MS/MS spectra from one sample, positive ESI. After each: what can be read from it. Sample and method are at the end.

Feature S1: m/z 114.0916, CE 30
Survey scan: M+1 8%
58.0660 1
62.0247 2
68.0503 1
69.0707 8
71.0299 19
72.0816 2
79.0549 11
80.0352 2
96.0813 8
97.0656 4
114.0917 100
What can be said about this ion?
The ion is C6H12NO+. Retention time: 539 s.
Assigned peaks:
- 114.0917: C6H12NO+ precursor
- 97.0656: C6H9O+
- 96.0813: C6H10N+
- 79.0549: C6H7+
- 72.0816: C4H10N+
- 69.0707: C5H9+
- 68.0503: C4H6N+
- 58.0660: C3H8N+

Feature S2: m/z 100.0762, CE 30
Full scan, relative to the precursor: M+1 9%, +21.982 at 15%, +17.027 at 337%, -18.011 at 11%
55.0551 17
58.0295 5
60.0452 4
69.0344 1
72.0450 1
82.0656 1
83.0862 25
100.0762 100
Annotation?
Ion formula probably C5H10NO+. Retention time: 568 s.
Assigned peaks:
- 100.0762: C5H10NO+ precursor
- 82.0656: C5H8N+
- 72.0450: C3H6NO+
- 69.0344: C4H5O+
- 60.0452: C2H6NO+
- 58.0295: C2H4NO+
- 55.0551: C4H7+
Ranked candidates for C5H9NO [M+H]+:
- alpha-Valerolactam, CCCC1NC1=O 0.10
- other 0.90

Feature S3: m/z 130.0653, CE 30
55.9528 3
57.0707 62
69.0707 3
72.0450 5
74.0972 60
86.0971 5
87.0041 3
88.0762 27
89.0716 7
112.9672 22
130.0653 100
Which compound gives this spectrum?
Fragments with one fitting formula: 57.0707 C4H9+. The spectrum may be mixed. Retention time: 544 s.

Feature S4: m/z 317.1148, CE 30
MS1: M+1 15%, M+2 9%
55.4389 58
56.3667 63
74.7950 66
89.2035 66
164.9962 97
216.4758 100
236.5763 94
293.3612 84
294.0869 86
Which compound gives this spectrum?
The ion is C16H22KO4+. Another ion of the same compound would help confirm this. Some main peaks are unassigned, so the spectrum may be mixed. Retention time: 555 s.

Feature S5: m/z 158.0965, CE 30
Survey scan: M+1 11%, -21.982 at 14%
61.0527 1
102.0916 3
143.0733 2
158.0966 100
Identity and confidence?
Ion formula probably C11H12N+. May be an in-source fragment. Retention time: 542 s.

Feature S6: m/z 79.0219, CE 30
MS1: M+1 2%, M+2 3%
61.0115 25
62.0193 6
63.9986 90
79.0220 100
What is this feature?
Ion formula probably C2H7OS+. Retention time: 550 s.
Assigned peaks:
- 79.0220: C2H7OS+ precursor
- 61.0115: C2H5S+
Ranked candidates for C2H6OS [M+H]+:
- Dimethyl sulfoxide, C[S+](C)[O-] 0.41
- 2-Mercaptoethanol, OCCS 0.04
- other 0.55

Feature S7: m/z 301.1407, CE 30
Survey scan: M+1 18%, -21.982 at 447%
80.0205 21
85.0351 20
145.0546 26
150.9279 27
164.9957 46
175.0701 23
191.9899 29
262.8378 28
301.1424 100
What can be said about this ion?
Ion formula probably C16H22NaO4+. Some main peaks are unassigned, so the spectrum may be mixed. Retention time: 568 s.

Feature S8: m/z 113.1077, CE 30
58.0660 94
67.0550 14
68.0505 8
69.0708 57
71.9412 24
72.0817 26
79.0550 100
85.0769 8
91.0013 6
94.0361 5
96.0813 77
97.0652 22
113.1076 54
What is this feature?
The ion is C6H13N2+. This scan alone may not settle the call. The spectrum may be mixed. Retention time: 544 s.
Assigned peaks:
- 113.1076: C6H13N2+ precursor
- 96.0813: C6H10N+
- 85.0769: C4H9N2+
- 72.0817: C4H10N+
- 69.0708: C5H9+
- 68.0505: C4H6N+
- 67.0550: C5H7+
- 58.0660: C3H8N+

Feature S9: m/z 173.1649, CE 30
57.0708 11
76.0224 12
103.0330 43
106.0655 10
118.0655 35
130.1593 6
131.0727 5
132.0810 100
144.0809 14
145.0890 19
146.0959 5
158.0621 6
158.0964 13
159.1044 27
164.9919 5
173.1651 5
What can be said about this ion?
Fragments with one fitting formula: 130.1593 C8H20N+, 57.0708 C4H9+. The spectrum may be mixed. Retention time: 562 s.

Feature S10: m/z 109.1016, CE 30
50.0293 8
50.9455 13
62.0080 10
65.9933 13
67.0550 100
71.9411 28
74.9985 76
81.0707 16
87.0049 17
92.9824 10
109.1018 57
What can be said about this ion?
Ion formula probably C8H13+. This scan alone may not settle the call. The spectrum may be mixed. Retention time: 543 s.

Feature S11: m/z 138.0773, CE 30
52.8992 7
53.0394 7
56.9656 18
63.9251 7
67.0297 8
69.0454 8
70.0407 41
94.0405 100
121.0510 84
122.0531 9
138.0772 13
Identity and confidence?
Ion C5H8N5+, likely [M+H]+ of C5H7N5; structure open. The spectrum may be mixed. Retention time: 557 s.
Assigned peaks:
- 138.0772: C5H8N5+ precursor
- 121.0510: C5H5N4+
- 94.0405: C4H4N3+
- 69.0454: C3H5N2+
- 67.0297: C3H3N2+

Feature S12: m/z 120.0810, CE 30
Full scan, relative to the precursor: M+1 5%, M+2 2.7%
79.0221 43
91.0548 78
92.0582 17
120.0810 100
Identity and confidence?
Ion formula probably C8H10N+. May be an in-source fragment. Retention time: 552 s.
Assigned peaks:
- 120.0810: C8H10N+ precursor
- 91.0548: C7H7+

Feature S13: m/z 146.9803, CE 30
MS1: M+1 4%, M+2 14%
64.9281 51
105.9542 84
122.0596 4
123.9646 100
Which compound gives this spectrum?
Likely inorganic or metal-containing ion. Retention time: 553 s.

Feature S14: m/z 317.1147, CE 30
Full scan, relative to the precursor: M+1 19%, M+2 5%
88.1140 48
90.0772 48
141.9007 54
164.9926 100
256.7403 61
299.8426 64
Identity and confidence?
The ion is C16H22KO4+. Another ion of the same compound would help confirm this. Some main peaks are unassigned, so the spectrum may be mixed. Retention time: 564 s.

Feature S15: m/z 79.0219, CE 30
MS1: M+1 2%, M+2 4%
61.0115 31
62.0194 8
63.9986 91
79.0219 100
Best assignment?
Ion formula probably C2H7OS+. Retention time: 543 s.
Assigned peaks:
- 79.0219: C2H7OS+ precursor
- 61.0115: C2H5S+
Ranked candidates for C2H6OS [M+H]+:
- Dimethyl sulfoxide, C[S+](C)[O-] 0.41
- 2-Mercaptoethanol, OCCS 0.04
- other 0.55

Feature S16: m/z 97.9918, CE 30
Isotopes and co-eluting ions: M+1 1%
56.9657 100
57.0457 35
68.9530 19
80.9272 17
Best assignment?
Likely inorganic or metal-containing ion. Retention time: 544 s.

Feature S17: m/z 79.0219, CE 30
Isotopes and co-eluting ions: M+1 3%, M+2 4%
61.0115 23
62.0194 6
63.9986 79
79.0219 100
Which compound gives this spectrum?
Ion formula probably C2H7OS+. Retention time: 564 s.
Assigned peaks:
- 79.0219: C2H7OS+ precursor
- 61.0115: C2H5S+
Ranked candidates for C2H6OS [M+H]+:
- Dimethyl sulfoxide, C[S+](C)[O-] 0.41
- 2-Mercaptoethanol, OCCS 0.04
- other 0.55

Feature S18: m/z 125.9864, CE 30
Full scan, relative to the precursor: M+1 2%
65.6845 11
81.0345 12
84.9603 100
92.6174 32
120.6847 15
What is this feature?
Likely inorganic or metal-containing ion. Retention time: 564 s.

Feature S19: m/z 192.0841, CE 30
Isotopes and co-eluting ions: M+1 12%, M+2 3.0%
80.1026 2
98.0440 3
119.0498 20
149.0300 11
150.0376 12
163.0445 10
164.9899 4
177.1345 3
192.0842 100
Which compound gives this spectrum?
The ion is C11H14NS+. This scan alone may not settle the call. Retention time: 541 s.

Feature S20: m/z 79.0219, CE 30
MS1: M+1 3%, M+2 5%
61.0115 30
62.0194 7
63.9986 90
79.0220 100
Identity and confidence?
Ion formula probably C2H7OS+. Retention time: 557 s.
Assigned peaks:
- 79.0220: C2H7OS+ precursor
- 61.0115: C2H5S+
Ranked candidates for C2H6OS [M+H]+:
- Dimethyl sulfoxide, C[S+](C)[O-] 0.41
- 2-Mercaptoethanol, OCCS 0.04
- other 0.55

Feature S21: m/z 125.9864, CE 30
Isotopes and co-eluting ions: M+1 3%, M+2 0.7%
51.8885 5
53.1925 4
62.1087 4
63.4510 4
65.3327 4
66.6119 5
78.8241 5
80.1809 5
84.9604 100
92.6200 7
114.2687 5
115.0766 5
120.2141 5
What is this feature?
Likely inorganic or metal-containing ion. This scan alone may not settle the call. Retention time: 556 s.

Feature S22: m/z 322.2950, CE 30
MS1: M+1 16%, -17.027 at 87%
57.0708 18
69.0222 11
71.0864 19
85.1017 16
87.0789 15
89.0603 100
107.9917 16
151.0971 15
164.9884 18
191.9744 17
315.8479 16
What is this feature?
Ion C17H40NO4+, likely [M+NH4]+ of C17H36O4; structure open. Likely class: Organooxygen compounds. Retention time: 541 s.
Assigned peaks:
- 151.0971: C6H15O4+
- 85.1017: C6H13+
- 71.0864: C5H11+
- 57.0708: C4H9+
Ranked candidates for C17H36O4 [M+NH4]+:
- 2-[2-(2-undecoxyethoxy)ethoxy]ethanol, CCCCCCCCCCCOCCOCCOCCO 0.43
- 1-[2-[2-(2-propoxyethoxy)ethoxy]ethoxy]octane, CCCCCCCCOCCOCCOCCOCCC 0.05
- other 0.52

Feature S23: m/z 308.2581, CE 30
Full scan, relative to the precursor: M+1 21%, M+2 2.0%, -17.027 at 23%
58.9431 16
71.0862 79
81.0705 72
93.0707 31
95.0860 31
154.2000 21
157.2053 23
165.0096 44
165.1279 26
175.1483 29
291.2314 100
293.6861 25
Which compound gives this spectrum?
The ion is C19H34NO2+. Retention time: 560 s.
Assigned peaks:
- 175.1483: C13H19+
- 165.1279: C11H17O+
- 95.0860: C7H11+
- 93.0707: C7H9+
- 81.0705: C6H9+
- 71.0862: C5H11+

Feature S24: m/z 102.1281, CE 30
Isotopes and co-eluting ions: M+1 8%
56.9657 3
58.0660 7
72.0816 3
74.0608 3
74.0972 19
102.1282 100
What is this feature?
[M+H]+ of C6H15N; best candidate, uncertain: Triethylamine, CCN(CC)CC. Likely class: Organonitrogen compounds. Retention time: 562 s.
Assigned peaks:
- 102.1282: C6H16N+ precursor
- 74.0972: C4H12N+
- 72.0816: C4H10N+
- 58.0660: C3H8N+
Ranked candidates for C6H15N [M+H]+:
- Triethylamine, CCN(CC)CC 0.69
- hexylamine, CCCCCCN 0.05
- other 0.26

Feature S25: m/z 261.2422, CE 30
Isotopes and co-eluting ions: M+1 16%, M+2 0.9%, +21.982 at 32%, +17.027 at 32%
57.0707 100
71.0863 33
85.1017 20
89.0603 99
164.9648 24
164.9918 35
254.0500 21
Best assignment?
[M+H]+ of C15H32O3; a weak lead is 2-(2-undecoxyethoxy)ethanol, CCCCCCCCCCCOCCOCCO or something close to it. Likely class: Organooxygen compounds. Retention time: 540 s.
Assigned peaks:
- 85.1017: C6H13+
- 71.0863: C5H11+
- 57.0707: C4H9+
Ranked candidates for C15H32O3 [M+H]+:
- 2-(2-undecoxyethoxy)ethanol, CCCCCCCCCCCOCCOCCO 0.69
- other 0.31

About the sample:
Sample origin: Homo sapiens
Mass spectrometer: Thermo Q Exactive Orbitrap
Run details: method: positive mode, reversed phase; material: cultured cells; strain: T24 bladder cancer cell line; time: 24 h; sample source: T24 cells; chromatography: Reversed phase; Acquity UPLC HSS T3 (150 x 2.1mm,1.8um)
Data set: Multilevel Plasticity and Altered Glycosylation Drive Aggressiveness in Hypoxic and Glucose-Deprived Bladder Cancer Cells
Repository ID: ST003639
